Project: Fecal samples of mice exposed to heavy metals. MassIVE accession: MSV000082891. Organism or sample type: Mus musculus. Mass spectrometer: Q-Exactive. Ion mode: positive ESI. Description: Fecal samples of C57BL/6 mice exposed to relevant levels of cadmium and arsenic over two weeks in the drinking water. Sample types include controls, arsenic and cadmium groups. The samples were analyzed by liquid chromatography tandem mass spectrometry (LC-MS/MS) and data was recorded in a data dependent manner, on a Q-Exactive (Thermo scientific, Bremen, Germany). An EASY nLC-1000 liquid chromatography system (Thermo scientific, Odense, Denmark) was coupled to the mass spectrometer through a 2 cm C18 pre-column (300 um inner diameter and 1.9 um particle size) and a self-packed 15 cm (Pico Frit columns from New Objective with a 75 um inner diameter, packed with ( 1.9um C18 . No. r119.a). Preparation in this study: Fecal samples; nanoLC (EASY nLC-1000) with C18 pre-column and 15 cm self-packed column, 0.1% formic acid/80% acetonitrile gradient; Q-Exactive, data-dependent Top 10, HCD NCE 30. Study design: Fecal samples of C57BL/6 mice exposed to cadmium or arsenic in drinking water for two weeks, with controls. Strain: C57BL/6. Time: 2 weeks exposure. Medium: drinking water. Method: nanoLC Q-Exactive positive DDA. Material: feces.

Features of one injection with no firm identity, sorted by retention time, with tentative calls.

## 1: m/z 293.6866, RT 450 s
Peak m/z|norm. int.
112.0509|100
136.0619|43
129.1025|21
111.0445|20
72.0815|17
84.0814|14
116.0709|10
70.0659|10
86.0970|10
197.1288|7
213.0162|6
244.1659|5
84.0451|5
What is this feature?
Small ions: 86.0970 C5H12N+, 84.0814 C5H10N+, 72.0815 C4H10N+, 70.0659 C4H8N+. No formula scored well. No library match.

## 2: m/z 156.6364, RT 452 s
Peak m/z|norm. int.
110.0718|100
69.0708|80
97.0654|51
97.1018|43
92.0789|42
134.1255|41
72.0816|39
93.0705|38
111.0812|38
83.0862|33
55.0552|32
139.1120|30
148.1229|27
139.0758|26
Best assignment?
No formula scored well. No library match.

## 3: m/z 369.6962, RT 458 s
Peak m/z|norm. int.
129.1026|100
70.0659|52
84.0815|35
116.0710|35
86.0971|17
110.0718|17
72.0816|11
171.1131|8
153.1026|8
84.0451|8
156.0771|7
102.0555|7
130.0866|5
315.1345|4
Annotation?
Small ions: 156.0771 C6H10N3O2+, 116.0710 C5H10NO2+, 102.0555 C4H8NO2+, 86.0971 C5H12N+, 84.0815 C5H10N+, 84.0451 C4H6NO+, 72.0816 C4H10N+, 70.0659 C4H8N+. No formula scored well. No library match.

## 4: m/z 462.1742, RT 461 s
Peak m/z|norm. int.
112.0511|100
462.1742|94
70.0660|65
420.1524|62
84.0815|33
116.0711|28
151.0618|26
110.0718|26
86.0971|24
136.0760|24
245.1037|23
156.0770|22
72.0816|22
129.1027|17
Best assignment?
Small ions: 156.0770 C6H10N3O2+, 116.0711 C5H10NO2+, 86.0971 C5H12N+, 84.0815 C5H10N+, 72.0816 C4H10N+, 70.0660 C4H8N+. No formula scored well. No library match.

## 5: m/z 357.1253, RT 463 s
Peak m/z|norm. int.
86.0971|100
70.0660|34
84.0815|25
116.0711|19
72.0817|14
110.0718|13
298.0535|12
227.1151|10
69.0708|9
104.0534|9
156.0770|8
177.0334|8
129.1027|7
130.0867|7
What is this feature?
Neutral losses: C3H9N to 298.0535. Small ions: 156.0770 C6H10N3O2+, 116.0711 C5H10NO2+, 86.0971 C5H12N+, 84.0815 C5H10N+, 72.0817 C4H10N+, 70.0660 C4H8N+, 69.0708 C5H9+. Candidate ion formulas, none certain: C10H21N4O10+ 0.09. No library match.

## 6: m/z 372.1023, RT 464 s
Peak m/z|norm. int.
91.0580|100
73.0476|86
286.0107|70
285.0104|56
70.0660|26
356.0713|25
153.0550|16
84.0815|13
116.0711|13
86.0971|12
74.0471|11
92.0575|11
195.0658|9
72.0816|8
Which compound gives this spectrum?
Small ions: 116.0711 C5H10NO2+, 86.0971 C5H12N+, 84.0815 C5H10N+, 72.0816 C4H10N+, 70.0660 C4H8N+. No formula scored well. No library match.

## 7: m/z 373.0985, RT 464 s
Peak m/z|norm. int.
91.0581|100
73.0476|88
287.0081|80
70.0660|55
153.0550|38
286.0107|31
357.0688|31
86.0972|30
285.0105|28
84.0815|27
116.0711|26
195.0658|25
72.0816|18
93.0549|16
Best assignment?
Small ions: 116.0711 C5H10NO2+, 93.0549 C3H9O3+, 86.0972 C5H12N+, 84.0815 C5H10N+, 72.0816 C4H10N+, 70.0660 C4H8N+. No formula scored well. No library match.

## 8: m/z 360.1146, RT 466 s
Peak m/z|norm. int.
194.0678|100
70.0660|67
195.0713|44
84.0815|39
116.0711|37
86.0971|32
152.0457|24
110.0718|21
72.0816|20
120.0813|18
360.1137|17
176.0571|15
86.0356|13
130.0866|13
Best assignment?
Small ions: 152.0457 C6H6N3O2+, 120.0813 C8H10N+, 116.0711 C5H10NO2+, 86.0971 C5H12N+, 84.0815 C5H10N+, 72.0816 C4H10N+, 70.0660 C4H8N+. No formula scored well. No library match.

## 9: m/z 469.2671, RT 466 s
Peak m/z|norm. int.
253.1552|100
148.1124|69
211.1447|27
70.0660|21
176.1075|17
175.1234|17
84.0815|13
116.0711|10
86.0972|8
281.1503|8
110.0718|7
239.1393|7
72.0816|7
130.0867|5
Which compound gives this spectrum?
Small ions: 148.1124 C10H14N+, 116.0711 C5H10NO2+, 86.0972 C5H12N+, 84.0815 C5H10N+, 72.0816 C4H10N+, 70.0660 C4H8N+. No formula scored well. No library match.

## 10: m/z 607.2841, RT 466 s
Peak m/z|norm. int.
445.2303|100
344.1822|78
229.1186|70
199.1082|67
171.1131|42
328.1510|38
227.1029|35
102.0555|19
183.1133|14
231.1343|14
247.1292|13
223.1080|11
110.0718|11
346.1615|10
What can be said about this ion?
Neutral losses: C6H10O5 to 445.2303. Small ions: 102.0555 C4H8NO2+. Candidate ion formulas, none certain: C25H43N4O13+ 0.09. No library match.

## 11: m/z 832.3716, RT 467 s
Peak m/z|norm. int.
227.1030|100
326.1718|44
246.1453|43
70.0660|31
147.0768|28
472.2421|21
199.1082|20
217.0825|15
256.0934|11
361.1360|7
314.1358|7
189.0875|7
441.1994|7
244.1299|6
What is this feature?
Ion C33H54N9O16+, likely [M+H]+ of C33H53N9O16; structure open.
Peak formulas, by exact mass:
256.0934 C10H14N3O5+
246.1453 C10H20N3O4+
244.1299 C10H18N3O4+
227.1030 C10H15N2O4+
217.0825 C8H13N2O5+
199.1082 C9H15N2O3+
189.0875 C7H13N2O4+
147.0768 C5H11N2O3+
70.0660 C4H8N+

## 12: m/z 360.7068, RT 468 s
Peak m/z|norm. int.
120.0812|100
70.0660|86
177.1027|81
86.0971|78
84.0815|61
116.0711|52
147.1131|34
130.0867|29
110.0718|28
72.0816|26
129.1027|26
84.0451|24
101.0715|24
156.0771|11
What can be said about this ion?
Small ions: 156.0771 C6H10N3O2+, 147.1131 C6H15N2O2+, 120.0812 C8H10N+, 116.0711 C5H10NO2+, 101.0715 C4H9N2O+, 86.0971 C5H12N+, 84.0815 C5H10N+, 84.0451 C4H6NO+, 72.0816 C4H10N+, 70.0660 C4H8N+. No formula scored well. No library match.

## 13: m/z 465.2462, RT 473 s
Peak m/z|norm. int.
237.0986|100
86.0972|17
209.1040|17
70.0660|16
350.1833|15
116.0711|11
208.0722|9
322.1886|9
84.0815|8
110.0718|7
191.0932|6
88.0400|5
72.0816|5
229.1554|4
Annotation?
Small ions: 116.0711 C5H10NO2+, 88.0400 C3H6NO2+, 86.0972 C5H12N+, 84.0815 C5H10N+, 70.0660 C4H8N+. No formula scored well. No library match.

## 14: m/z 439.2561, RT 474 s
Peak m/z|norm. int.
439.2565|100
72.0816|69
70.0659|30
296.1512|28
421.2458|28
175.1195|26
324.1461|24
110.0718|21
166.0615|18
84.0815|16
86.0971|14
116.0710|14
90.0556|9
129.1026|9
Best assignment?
Neutral losses: H2O to 421.2458. Candidate ion formulas, none certain: C21H35N4O6+ 0.61. If right, neutral C21H34N4O6, [M+H]+. If C21H35N4O6+: main product ions: 421.2458 C21H33N4O5+, 324.1461 C16H22NO6+, 296.1512 C15H22NO5+, 175.1195 C6H15N4O2+, 166.0615 C7H8N3O2+, 129.1026 C6H13N2O+, 116.0710 C5H10NO2+, 110.0718 C5H8N3+, 90.0556 C3H8NO2+, 86.0971 C5H12N+, 84.0815 C5H10N+, 72.0816 C4H10N+, 70.0659 C4H8N+. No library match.

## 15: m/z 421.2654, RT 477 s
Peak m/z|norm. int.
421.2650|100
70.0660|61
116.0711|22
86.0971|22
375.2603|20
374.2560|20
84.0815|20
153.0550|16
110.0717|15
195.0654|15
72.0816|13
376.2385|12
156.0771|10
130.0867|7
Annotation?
Neutral losses: CH2O2 to 375.2603. Small ions: 156.0771 C6H10N3O2+, 116.0711 C5H10NO2+, 86.0971 C5H12N+, 84.0815 C5H10N+, 72.0816 C4H10N+, 70.0660 C4H8N+. Candidate ion formulas, none certain: C18H37N4O7+ 0.25. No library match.

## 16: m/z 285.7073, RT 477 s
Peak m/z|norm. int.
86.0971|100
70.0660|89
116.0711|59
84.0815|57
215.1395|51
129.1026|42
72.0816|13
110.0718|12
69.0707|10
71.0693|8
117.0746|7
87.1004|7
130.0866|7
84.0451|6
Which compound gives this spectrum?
Small ions: 84.0815 C5H10N+, 84.0451 C4H6NO+, 72.0816 C4H10N+, 70.0660 C4H8N+, 69.0707 C5H9+. No formula scored well. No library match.

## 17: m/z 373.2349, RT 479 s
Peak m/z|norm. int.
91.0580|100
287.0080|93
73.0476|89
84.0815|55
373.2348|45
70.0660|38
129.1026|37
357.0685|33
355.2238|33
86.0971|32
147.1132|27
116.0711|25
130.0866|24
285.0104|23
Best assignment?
Neutral losses: H2O to 355.2238. Small ions: 147.1132 C6H15N2O2+, 116.0711 C5H10NO2+, 86.0971 C5H12N+, 84.0815 C5H10N+, 70.0660 C4H8N+. No formula scored well. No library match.

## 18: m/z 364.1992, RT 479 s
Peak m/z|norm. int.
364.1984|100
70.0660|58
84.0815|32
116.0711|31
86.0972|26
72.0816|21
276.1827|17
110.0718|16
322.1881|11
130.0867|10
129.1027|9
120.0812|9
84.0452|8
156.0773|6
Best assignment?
Neutral losses: C2H2O to 322.1881. Small ions: 156.0773 C6H10N3O2+, 120.0812 C8H10N+, 116.0711 C5H10NO2+, 86.0972 C5H12N+, 84.0815 C5H10N+, 84.0452 C4H6NO+, 72.0816 C4H10N+, 70.0660 C4H8N+. Candidate ion formulas, none certain: C17H26N5O4+ 0.28. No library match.

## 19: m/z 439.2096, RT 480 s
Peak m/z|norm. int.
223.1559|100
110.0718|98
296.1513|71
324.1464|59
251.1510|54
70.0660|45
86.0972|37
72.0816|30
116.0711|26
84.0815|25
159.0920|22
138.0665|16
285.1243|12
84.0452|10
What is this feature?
[M+H]+ of C22H26N6O4; probably NC(Cc1cnc[nH]1)C(=O)NC(Cc1c[nH]c2ccccc12)C(=O)N1CCCC1C(=O)O or a near isomer. Class: Carboxylic acids and derivatives.
Ranked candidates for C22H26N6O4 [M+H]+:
NC(Cc1cnc[nH]1)C(=O)NC(Cc1c[nH]c2ccccc12)C(=O)N1CCCC1C(=O)O, p=0.74
NC(Cc1c[nH]c2ccccc12)C(=O)NC(Cc1cnc[nH]1)C(=O)N1CCCC1C(=O)O, p=0.05
something else, p=0.21
Peak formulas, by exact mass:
324.1464 C17H18N5O2+ loss of C5H9NO2
296.1513 C16H18N5O+ loss of C6H9NO3
285.1243 C16H17N2O3+ loss of C6H10N4O
251.1510 C12H19N4O2+ loss of C10H8N2O2
223.1559 C11H19N4O+
159.0920 C10H11N2+
138.0665 C6H8N3O+
116.0711 C5H10NO2+
110.0718 C5H8N3+
86.0972 C5H12N+
84.0815 C5H10N+
84.0452 C4H6NO+
72.0816 C4H10N+
70.0660 C4H8N+

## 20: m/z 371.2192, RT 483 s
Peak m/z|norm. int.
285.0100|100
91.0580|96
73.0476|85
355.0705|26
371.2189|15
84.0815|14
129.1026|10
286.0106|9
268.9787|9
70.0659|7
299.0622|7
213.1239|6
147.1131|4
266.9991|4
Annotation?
Reads as siloxane background ion.

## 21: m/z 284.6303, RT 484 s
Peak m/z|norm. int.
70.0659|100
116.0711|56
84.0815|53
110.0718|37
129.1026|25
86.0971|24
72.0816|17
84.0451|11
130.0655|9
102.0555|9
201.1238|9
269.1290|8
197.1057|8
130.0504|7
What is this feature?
Small ions: 84.0815 C5H10N+, 84.0451 C4H6NO+, 72.0816 C4H10N+, 70.0659 C4H8N+. No formula scored well. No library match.

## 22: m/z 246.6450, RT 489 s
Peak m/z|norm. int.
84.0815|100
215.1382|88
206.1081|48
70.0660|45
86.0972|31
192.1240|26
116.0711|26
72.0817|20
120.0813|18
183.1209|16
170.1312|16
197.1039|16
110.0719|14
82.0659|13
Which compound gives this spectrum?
No formula scored well. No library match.

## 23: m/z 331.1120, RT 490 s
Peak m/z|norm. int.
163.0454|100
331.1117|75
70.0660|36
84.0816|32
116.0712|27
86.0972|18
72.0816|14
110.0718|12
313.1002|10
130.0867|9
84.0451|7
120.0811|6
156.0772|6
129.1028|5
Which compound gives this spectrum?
Small ions: 156.0772 C6H10N3O2+, 120.0811 C8H10N+, 116.0712 C5H10NO2+, 86.0972 C5H12N+, 84.0816 C5H10N+, 84.0451 C4H6NO+, 72.0816 C4H10N+, 70.0660 C4H8N+. No formula scored well. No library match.

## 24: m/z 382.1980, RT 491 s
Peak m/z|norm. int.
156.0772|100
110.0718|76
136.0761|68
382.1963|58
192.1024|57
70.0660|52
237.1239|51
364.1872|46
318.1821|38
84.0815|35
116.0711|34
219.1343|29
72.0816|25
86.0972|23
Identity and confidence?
Tentatively Tyr-Thr-Val, CC(C)C(NC(=O)C(NC(=O)C(N)Cc1ccc(O)cc1)C(C)O)C(=O)O or a related isomer (C18H27N3O6, [M+H]+).
Ranked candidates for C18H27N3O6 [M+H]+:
Tyr-Thr-Val, CC(C)C(NC(=O)C(NC(=O)C(N)Cc1ccc(O)cc1)C(C)O)C(=O)O, p=0.41
something else, p=0.59
Peak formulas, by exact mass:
382.1963 precursor
364.1872 C18H26N3O5+ loss of H2O
318.1821 C17H24N3O3+ loss of CH2O2 + H2O
237.1239 C12H17N2O3+ loss of C6H11NO3
219.1343 C9H19N2O4+ loss of C9H9NO2
192.1024 C11H14NO2+ loss of C7H14N2O4
156.0772 C6H10N3O2+
136.0761 C8H10NO+
116.0711 C5H10NO2+
110.0718 C5H8N3+
86.0972 C5H12N+
84.0815 C5H10N+
72.0816 C4H10N+
70.0660 C4H8N+

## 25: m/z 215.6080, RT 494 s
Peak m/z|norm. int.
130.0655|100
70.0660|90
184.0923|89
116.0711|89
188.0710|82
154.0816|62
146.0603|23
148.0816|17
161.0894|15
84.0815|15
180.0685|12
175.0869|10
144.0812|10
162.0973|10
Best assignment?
No formula scored well. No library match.

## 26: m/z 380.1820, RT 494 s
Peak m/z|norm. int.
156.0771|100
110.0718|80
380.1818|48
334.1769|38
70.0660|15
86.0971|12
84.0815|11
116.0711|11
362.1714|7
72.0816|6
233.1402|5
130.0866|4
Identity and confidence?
Ion C18H26N3O6+, likely [M+H]+ of C18H25N3O6; structure open. Class: Carboxylic acids and derivatives.
Peak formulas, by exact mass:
380.1818 precursor
362.1714 C18H24N3O5+ loss of H2O
334.1769 C17H24N3O4+ loss of CH2O2
233.1402 C11H21O5+ loss of C7H5N3O
156.0771 C6H10N3O2+
130.0866 C6H12NO2+
116.0711 C5H10NO2+
110.0718 C5H8N3+
86.0971 C5H12N+
84.0815 C5H10N+
72.0816 C4H10N+
70.0660 C4H8N+

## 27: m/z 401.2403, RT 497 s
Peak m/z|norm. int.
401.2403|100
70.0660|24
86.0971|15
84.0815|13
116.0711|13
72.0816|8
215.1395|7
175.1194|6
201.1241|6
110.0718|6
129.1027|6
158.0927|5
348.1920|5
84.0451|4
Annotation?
Ion formula probably C18H33N4O6+.
Peak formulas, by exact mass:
401.2403 precursor
348.1920 C18H26N3O4+ loss of 2 H2O + NH3
215.1395 C10H19N2O3+ loss of C8H14N2O3
201.1241 C9H17N2O3+
175.1194 C6H15N4O2+
158.0927 C6H12N3O2+
129.1027 C6H13N2O+
116.0711 C5H10NO2+
110.0718 C5H8N3+
86.0971 C5H12N+
84.0815 C5H10N+
84.0451 C4H6NO+
72.0816 C4H10N+
70.0660 C4H8N+

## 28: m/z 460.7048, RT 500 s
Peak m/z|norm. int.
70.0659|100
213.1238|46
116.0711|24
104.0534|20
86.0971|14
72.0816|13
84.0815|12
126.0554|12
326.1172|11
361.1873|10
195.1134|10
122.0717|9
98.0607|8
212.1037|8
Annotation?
Small ions: 116.0711 C5H10NO2+, 98.0607 C5H8NO+, 86.0971 C5H12N+, 84.0815 C5H10N+, 72.0816 C4H10N+, 70.0659 C4H8N+. No formula scored well. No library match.

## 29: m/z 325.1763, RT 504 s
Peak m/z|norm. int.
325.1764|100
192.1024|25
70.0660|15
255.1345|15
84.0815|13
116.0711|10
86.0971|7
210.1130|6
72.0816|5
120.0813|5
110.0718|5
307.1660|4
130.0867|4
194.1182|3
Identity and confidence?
Ion formula probably C16H25N2O5+. This spectrum alone may not be enough to confirm it.
Peak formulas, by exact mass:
325.1764 precursor
307.1660 C16H23N2O4+ loss of H2O
255.1345 C12H19N2O4+ loss of C4H6O
210.1130 C11H16NO3+ loss of C5H9NO2
194.1182 C11H16NO2+ loss of C5H9NO3
192.1024 C11H14NO2+ loss of C5H11NO3
130.0867 C6H12NO2+ loss of C10H13NO3
120.0813 C8H10N+
116.0711 C5H10NO2+
86.0971 C5H12N+
84.0815 C5H10N+
72.0816 C4H10N+
70.0660 C4H8N+
